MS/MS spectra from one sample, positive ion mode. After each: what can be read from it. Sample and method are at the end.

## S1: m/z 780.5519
86.0970(52) = C5H12N+;146.9814(363) = C2H5NaO4P+;164.9918(37);184.0727(1000);185.0757(60);575.5046(138) = C37H67O4+;576.5061(42);597.4863(264);598.4889(99);599.4907(25);721.4795(264) = C39H71NaO8P+ (C3H9N lost);722.4817(127);723.4819(26);780.5511(424) = precursor
Interpretation: Best ion formula, uncertain: C42H80NNaO8P+. Eluted at 9.5 min.

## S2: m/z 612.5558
184.0738(26);227.2002(94) = C14H27O2+;255.1897(38);255.2307(915) = C16H31O2+;256.2357(140);277.1427(171);283.2041(28);283.2625(1000) = C18H35O2+;284.2678(248);285.2688(31);311.2931(91);339.2843(28);609.4666(43);610.0746(398);610.4109(398);610.5737(40);610.7457(200);612.5560(361) = precursor
Interpretation: C37H74NO5+; most likely C37H74NO5 as [M]+. No structure assigned. A better scan would help confirm this. Eluted at 9.6 min.
Candidates for C37H74NO5 [M]+, with the chance of each: CCCCCCCCCCCCCCCC(=O)OCC[N+](C)(CCO)CCOC(=O)CCCCCCCCCCCCC (in silico), p=0.15; other, p=0.85

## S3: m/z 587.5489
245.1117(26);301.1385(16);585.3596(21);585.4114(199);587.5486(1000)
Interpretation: Likely inorganic or metal-containing ion. A better scan would help confirm this. Eluted at 9.7 min.

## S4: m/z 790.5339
86.0976(55);120.9670(51);146.9815(217) = C2H5NaO4P+;164.0081(274) = C2H8NNaO4P+;184.0729(1000);185.0762(125);279.2669(42);605.4945(58);605.5468(73) = C37H74NaO4+;627.5323(95);647.5065(146);648.5082(81) = C37H72NNaO4P+;649.5172(250);650.5219(102);651.5267(48);721.4839(51);729.4847(206);730.4849(72);747.4926(131) = C41H73NaO8P+ (C2H5N lost);748.5092(85);780.5493(116);781.5564(74);786.5426(96);787.0444(319);787.5436(250);788.0447(96);788.5558(172);790.5378(265) = precursor
Interpretation: Best ion formula, uncertain: C43H78NNaO8P+. Likely class: Glycerophospholipids. A better scan would help confirm this. Eluted at 9.7 min.

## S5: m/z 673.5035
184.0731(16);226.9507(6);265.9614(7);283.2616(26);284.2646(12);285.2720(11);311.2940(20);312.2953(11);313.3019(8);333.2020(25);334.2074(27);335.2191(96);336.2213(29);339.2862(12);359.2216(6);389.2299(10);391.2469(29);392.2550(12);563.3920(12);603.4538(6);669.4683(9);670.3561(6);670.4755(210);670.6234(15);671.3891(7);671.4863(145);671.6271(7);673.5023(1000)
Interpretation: Best ion formula, uncertain: C39H70NaO7+. A better scan would help confirm this. Eluted at 9.8 min.

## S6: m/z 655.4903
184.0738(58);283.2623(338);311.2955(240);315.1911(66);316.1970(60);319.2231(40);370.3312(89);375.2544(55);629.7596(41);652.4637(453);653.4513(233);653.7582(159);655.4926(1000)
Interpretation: Best ion formula, uncertain: C39H68NaO6+. A better scan would help confirm this. Eluted at 9.8 min.

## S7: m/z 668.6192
97.1037(26);158.9621(42);184.0741(24);226.9523(37);265.2512(36);283.2622(878) = C18H35O2+;284.2673(254);297.2773(29);311.2946(1000) = C20H39O2+;312.2972(230);313.2990(33);315.1926(28);331.1812(21);333.2012(50);335.2205(218);339.2892(82) = C21H39O3+;351.2529(32);391.2452(136);533.3735(32);533.4197(35);534.4229(26);651.4539(24);665.4413(28);665.4947(33);666.4708(30);666.5328(25);668.6208(500) = precursor
Interpretation: Best ion formula, uncertain: C41H82NO5+. Eluted at 9.9 min.

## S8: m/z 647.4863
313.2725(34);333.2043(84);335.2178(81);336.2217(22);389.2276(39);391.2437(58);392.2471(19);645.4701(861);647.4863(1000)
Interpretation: Best ion formula, uncertain: C37H68NaO7+. Eluted at 9.9 min.

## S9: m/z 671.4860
129.9865(13);226.9497(20);265.9647(21);283.2627(244) = C18H35O2+;284.2662(54);311.2939(262) = C20H39O2+;312.2970(88);313.2813(10);333.2028(87) = C18H30NaO4+;334.2072(25);389.2302(99) = C21H34NaO5+;390.2306(22);649.0930(11);668.1207(25);668.4519(34);668.6177(99);668.7869(15);669.1144(11);669.4703(74);669.6177(65);669.9676(41);671.4869(1000) = precursor
Interpretation: C39H68NaO7+; most likely C39H68O7 as [M+Na]+. No structure assigned. A better scan would help confirm this. Eluted at 10.1 min.

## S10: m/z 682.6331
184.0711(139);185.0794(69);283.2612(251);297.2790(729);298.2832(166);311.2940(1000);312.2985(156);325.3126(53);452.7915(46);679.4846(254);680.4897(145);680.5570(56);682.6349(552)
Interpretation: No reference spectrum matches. Formula candidates: C42H84NO5+ (35% of fragment height). Eluted at 10.1 min.

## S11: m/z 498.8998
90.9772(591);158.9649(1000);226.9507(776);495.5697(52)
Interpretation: Reads as salt cluster ion (C7H3O10F6Na6+). Eluted at 10.2 min.

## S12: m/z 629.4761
158.9619(7);226.9516(10);255.2354(7);269.2459(21);283.2628(15) = C18H35O2+;284.2690(10);297.2820(7);313.2733(36) = C19H37O3+;317.1656(7);317.2089(88) = C18H30NaO3+;318.2107(24);319.2229(7);373.2349(47) = C21H34NaO4+;374.2398(24);558.4859(45);559.4931(23);560.4895(11);626.5699(14);629.4766(1000) = precursor
Interpretation: Best ion formula, uncertain: C37H66NaO6+. Eluted at 10.3 min.

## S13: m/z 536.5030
129.9879(39);158.9631(21);197.9767(21);250.2523(101) = C17H32N+;251.2561(29);262.2527(1000) = C18H32N+;263.2555(202);264.2640(23);265.9652(36);280.2626(181) = C18H34NO+
Interpretation: Tentatively the lipid Cer 34:2;O2 (C34H65NO3, [M+H]+). Eluted at 10.4 min.

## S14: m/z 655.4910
226.9527(10);283.2612(15);311.2917(18);317.2081(199) = C18H30NaO3+;318.2120(40);319.2256(13) = C20H31O3+;339.2900(28) = C21H39O3+;340.2917(7);370.3269(10);373.2350(85) = C21H34NaO4+;374.2401(17);398.3665(12);653.4260(11);653.7645(6);655.4916(1000) = precursor
Interpretation: Best ion formula, uncertain: C39H68NaO6+. Eluted at 10.4 min.

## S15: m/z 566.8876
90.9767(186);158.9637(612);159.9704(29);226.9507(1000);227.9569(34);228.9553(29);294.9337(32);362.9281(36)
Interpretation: Likely inorganic or metal-containing ion. Eluted at 10.4 min.

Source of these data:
Sample origin: Mus musculus
Acquired on: impact
Study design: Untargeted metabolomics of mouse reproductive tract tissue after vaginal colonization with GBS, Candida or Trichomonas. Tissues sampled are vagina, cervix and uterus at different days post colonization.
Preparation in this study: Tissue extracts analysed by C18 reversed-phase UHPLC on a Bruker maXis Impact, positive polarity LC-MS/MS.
Sample: material: uterus; treatment: GBS colonization; method: C18 RP-UHPLC positive maXis Impact
